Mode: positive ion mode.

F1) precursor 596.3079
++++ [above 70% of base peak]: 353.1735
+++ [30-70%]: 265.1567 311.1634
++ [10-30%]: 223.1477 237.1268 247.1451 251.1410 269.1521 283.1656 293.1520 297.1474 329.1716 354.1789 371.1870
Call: Ion C30H46NO11+, likely [M+NH4]+ of C30H42O11; structure open. Retention time: 4.8 min.

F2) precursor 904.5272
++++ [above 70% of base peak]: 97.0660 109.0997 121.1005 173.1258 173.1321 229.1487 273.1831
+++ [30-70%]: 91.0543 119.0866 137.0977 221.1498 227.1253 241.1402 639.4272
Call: Ion formula probably C45H78NO17+. A better scan would help confirm this. Retention time: 4.8 min.

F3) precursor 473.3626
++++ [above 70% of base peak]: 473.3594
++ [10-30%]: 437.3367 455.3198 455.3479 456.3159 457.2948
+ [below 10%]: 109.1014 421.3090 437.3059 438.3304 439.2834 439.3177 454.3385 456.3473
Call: Ion formula C30H49O4+; adduct and structure open. A better scan would help confirm this. Retention time: 4.8 min.

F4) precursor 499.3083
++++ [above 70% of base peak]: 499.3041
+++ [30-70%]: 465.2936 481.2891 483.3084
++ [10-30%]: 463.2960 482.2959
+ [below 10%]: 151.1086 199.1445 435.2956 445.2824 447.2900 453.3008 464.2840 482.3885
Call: Ion formula probably C30H43O6+. Retention time: 4.8 min.

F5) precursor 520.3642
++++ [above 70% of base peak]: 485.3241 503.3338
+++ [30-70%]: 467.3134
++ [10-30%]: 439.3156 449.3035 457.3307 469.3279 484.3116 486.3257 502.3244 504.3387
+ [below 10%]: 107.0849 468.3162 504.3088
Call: Losses from the precursor: NH3 to 503.3338, H2O + NH3 to 485.3241. Low-mass fragments fit 107.0849 C8H11+. Tentative formulas, best first: C25H50N3O8+ (75% of fragment height). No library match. Retention time: 4.8 min.

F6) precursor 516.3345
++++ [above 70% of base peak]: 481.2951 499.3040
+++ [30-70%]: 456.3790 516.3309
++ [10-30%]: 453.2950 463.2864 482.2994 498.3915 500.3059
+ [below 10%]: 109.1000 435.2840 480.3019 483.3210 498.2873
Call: Ion C30H46NO6+, likely [M+NH4]+ of C30H42O6; structure open. Retention time: 4.8 min.
Assigned peaks: 463.2864 C30H39O4+; 481.2951 C30H41O5+; 499.3040 C30H43O6+; 516.3309 C30H46NO6+ precursor

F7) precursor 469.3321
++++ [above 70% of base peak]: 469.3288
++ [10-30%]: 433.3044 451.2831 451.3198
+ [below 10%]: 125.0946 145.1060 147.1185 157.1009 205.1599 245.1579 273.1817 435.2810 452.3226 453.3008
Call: Ion formula C30H45O4+; adduct and structure open. Retention time: 4.8 min.

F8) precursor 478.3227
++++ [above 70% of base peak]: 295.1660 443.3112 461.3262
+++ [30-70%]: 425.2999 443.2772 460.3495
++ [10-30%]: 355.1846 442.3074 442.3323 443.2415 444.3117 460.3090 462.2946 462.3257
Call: Losses from the precursor: H2O to 460.3090. No confident formula. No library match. Retention time: 4.9 min.

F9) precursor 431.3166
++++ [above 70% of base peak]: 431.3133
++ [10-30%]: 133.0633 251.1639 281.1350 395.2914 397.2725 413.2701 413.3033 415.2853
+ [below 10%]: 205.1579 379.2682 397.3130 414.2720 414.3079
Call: Ion formula probably C27H43O4+. Retention time: 4.9 min.

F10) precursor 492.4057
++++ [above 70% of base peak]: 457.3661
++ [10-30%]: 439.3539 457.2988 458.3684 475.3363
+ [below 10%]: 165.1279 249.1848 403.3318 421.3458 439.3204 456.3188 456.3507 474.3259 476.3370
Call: Losses from the precursor: H2O + NH3 to 457.3661. Low-mass fragments fit 165.1279 C11H17O+. Tentative formulas, best first: C30H54NO4+ (36% of fragment height). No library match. Retention time: 4.9 min.

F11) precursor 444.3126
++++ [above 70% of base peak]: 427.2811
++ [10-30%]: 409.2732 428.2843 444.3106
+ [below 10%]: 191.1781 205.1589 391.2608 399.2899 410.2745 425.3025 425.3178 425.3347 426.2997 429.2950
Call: Ion formula probably C27H42NO4+. This spectrum alone may not be enough to confirm it. Retention time: 4.9 min.

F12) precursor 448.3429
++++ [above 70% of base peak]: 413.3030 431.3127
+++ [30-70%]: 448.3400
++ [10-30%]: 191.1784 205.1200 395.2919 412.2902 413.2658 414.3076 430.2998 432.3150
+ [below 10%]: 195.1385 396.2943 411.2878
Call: Ion formula probably C27H46NO4+. Another ion of the same compound would help confirm this. Retention time: 4.9 min.

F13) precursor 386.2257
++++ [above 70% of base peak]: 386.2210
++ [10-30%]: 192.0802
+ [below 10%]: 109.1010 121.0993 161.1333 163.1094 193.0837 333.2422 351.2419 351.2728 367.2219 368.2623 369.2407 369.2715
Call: Ion formula probably C25H28N3O+. Retention time: 4.9 min.
Assigned peaks: 109.1010 C8H13+; 192.0802 C14H10N+; 386.2210 C25H28N3O+ precursor
Chance of each structure for C25H27N3O [M+H]+: 42% CCCCC1=NC2(CCCC2)C(=O)N1Cc1ccc(-c2ccccc2C#N)cc1; 58% not listed

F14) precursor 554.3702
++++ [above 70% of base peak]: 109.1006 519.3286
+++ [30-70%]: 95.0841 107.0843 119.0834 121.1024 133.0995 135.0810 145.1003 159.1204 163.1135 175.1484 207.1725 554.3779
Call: Losses from the precursor: H2O + NH3 to 519.3286. Low-mass fragments fit 145.1003 C11H13+, 135.0810 C9H11O+, 109.1006 C8H13+. No confident formula. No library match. Retention time: 4.9 min.

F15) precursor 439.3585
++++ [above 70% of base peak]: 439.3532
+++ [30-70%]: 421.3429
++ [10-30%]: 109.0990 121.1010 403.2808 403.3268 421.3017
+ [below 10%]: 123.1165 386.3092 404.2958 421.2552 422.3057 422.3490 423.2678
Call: No confident formula. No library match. Retention time: 4.9 min.

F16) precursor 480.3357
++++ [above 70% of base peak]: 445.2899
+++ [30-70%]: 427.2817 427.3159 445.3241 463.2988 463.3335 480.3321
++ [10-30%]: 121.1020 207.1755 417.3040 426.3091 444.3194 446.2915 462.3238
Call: Losses from the precursor: H2O to 462.3238. No confident formula. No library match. Retention time: 5.0 min.

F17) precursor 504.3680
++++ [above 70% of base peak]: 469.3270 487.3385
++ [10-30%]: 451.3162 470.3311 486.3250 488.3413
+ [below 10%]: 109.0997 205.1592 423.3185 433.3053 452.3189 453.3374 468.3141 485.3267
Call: Losses from the precursor: NH3 to 487.3385, H2O + NH3 to 469.3270. Tentative formulas, best first: C25H50N3O7+ (61% of fragment height). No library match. Retention time: 5.0 min.

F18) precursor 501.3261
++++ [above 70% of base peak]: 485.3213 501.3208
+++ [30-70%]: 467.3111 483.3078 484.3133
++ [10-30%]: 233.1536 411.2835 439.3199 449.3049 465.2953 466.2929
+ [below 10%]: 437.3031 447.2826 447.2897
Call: Ion formula probably C30H45O6+. A better scan would help confirm this. Retention time: 5.0 min.

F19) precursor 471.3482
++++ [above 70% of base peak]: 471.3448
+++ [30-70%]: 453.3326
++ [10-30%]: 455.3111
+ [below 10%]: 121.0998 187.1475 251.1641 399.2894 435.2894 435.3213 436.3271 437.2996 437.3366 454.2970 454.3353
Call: Ion formula C30H47O4+; adduct and structure open. Retention time: 5.0 min.

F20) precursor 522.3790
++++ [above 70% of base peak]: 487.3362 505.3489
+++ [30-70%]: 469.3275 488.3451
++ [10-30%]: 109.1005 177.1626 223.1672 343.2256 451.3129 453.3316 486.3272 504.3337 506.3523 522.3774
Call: Ion formula probably C30H52NO6+. A better scan would help confirm this. Retention time: 5.0 min.

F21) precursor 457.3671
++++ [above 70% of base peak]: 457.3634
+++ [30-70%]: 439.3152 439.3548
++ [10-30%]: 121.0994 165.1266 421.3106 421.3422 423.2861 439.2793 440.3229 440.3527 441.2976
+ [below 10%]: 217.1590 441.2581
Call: Losses from the precursor: H2O to 439.3548, 2 H2O to 421.3422. No confident formula. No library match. Retention time: 5.0 min.

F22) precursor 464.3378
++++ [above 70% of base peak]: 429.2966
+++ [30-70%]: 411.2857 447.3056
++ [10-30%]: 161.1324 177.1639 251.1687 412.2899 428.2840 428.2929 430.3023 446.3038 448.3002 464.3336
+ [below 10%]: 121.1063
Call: Ion formula C27H46NO5+; adduct and structure open. A better scan would help confirm this. Retention time: 5.0 min.

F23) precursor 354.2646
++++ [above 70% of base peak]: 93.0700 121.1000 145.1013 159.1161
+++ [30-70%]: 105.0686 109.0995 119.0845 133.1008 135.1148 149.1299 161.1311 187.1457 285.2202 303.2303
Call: Ion formula C20H36NO4+; adduct and structure open. A better scan would help confirm this. Retention time: 5.1 min.

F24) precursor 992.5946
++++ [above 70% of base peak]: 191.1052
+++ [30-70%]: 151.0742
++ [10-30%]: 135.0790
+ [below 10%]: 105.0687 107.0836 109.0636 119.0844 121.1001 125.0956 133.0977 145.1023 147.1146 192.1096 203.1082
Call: No confident formula. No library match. Retention time: 5.1 min.

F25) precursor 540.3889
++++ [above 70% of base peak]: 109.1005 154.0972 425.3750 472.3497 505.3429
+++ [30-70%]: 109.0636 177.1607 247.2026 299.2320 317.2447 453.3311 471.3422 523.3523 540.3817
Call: Low-mass fragments fit 154.0972 C7H12N3O+, 109.1005 C8H13+. No confident formula. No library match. Retention time: 5.1 min.

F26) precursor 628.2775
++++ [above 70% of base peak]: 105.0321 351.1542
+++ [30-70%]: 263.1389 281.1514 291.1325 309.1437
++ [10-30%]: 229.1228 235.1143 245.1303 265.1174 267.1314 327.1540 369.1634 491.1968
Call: No confident formula. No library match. Retention time: 5.1 min.

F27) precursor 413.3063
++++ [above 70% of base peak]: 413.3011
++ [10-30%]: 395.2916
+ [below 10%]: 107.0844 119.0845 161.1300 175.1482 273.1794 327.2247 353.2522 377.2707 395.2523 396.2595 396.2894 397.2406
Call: No confident formula. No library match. Retention time: 5.1 min.

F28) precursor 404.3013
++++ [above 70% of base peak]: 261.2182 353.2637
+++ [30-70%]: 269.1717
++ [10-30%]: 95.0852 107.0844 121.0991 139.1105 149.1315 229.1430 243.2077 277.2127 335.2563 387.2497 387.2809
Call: Low-mass fragments fit 95.0852 C7H11+. No confident formula. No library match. Retention time: 5.2 min.

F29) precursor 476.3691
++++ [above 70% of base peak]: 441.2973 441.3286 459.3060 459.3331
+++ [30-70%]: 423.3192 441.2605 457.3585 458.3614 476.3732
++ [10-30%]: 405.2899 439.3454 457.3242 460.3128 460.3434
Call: Losses from the precursor: H2O + NH3 to 441.3286. No confident formula. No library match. Retention time: 5.2 min.

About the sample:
Source given for the study: eudicotyledons
Mass spectrometer: Maxis II q-TOF
Preparation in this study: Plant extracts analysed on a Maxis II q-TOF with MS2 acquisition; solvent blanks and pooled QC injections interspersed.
Data set: Various plant parts
Tags: Euphorbia, LC-MS
Accession: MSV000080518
